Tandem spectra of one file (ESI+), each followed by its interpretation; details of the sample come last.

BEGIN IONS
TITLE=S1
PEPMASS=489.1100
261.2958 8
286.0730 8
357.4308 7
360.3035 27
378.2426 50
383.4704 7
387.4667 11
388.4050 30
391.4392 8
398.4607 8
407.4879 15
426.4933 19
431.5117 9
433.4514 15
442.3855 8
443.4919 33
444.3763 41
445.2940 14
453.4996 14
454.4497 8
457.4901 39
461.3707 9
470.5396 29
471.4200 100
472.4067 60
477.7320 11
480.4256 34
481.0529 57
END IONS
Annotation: Composition C14H27N4O11P2+; not identified further. A better scan would help confirm this. Much of the strong signal is not assigned to this ion. Observed at 165 s.

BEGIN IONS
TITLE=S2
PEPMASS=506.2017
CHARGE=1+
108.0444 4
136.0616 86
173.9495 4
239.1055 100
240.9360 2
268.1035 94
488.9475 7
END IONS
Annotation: Ranked ion formulas (unconfirmed): C25H32NO10+, score 0.39. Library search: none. Observed at 169 s.

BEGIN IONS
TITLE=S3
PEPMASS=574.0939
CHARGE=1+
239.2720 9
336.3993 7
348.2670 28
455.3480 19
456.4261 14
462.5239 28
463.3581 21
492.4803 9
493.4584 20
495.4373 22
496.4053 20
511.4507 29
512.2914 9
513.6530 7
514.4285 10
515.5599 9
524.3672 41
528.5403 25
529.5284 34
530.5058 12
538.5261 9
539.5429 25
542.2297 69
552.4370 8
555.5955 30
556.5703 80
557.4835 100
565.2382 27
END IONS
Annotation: Composition C16H26N5O14P2+; not identified further. A better scan would help confirm this. Much of the strong signal is not assigned to this ion. Observed at 163 s.

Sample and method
Organism or sample type: Homo sapiens
Instrument: LTQ Orbitrap Velos
Method: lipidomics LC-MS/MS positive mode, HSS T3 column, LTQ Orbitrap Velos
Time: 36 h
Treatment: mock infection
Material: primary human airway epithelial cells
Project: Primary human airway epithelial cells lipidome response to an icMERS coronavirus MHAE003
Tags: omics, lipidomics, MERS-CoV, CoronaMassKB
